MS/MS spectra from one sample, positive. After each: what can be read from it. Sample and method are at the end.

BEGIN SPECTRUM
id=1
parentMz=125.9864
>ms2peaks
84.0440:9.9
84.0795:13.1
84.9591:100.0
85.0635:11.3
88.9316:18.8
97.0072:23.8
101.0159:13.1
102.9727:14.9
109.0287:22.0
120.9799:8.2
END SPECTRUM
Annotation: Likely inorganic or metal-containing ion. RT = 130 s

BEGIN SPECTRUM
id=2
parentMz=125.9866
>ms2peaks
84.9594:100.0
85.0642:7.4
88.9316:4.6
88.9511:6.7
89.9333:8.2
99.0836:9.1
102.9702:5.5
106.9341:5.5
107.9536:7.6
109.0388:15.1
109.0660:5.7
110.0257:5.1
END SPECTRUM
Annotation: Likely inorganic or metal-containing ion. A better scan would help confirm this. RT = 130 s

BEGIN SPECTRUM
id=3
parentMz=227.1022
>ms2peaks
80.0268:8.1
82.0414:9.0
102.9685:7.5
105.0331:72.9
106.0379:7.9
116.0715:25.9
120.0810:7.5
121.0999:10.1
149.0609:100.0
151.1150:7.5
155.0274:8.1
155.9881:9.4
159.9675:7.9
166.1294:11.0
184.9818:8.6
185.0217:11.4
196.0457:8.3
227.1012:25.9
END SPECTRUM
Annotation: Best ion formula, uncertain: C10H15N2O4+. A better scan would help confirm this. RT = 131 s

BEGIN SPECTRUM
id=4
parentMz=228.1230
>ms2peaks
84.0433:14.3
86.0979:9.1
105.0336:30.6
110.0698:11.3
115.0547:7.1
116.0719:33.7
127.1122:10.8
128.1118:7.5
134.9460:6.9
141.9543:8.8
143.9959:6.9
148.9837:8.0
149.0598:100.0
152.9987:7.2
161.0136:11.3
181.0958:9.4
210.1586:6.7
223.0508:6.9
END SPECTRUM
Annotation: Best ion formula, uncertain: C11H18NO4+. RT = 132 s.
Fragment ions: 149.0598 C9H9O2+ loss of C2H9NO2 | 127.1122 C8H15O+ | 115.0547 C9H7+ | 105.0336 C7H5O+

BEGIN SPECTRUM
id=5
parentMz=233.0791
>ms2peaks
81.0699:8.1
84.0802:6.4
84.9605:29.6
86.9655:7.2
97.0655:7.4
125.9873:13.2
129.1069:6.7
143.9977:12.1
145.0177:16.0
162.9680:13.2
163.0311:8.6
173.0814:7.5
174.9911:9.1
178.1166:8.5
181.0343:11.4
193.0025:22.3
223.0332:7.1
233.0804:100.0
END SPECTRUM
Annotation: Fragments with one fitting formula: 97.0655 C6H9O+, 84.0802 C5H10N+, 81.0699 C6H9+. Possible markers: 84.0802 (lysine or pipecolate immonium). RT = 133 s

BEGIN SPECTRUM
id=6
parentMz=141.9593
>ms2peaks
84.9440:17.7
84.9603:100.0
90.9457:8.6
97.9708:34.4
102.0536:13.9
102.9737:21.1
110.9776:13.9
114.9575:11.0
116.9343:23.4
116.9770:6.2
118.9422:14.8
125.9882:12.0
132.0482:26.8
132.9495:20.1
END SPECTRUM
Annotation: Likely inorganic or metal-containing ion. RT = 133 s

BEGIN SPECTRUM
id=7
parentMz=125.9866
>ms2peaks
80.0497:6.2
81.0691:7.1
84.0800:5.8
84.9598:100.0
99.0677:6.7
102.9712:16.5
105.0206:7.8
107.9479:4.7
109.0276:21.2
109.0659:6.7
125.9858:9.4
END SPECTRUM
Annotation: Probably not a sample metabolite as such: calcium adduct ion, CaC3H4NO2+. RT = 133 s

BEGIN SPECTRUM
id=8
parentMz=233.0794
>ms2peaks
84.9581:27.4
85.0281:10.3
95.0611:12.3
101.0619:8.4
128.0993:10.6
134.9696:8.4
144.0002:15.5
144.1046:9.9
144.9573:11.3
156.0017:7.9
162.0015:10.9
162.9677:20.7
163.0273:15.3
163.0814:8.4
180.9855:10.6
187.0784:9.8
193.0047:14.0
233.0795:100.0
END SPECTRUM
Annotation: Fragments with one fitting formula: 95.0611 C5H7N2+, 85.0281 C4H5O2+. RT = 134 s

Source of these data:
Organism: Homo sapiens
Mass spectrometer: maXis
Preparation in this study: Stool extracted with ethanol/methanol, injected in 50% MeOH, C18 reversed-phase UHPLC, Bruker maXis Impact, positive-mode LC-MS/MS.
Study design: Fecal metabolomics of infants sampled at two time points, with some infants classed by rotavirus vaccine response. The design allows comparison of time points and of responders versus non-responders.
This injection: extract: ethanol extraction; recent antibiotic use: <6 months; clinical group: rotavirus vaccine non-responder; material: stool
Data set: CMI - UVA Fecal Metabolomics 10.11.2018
Tags: CMI, GNPS, Fecal, Metabolomics
MassIVE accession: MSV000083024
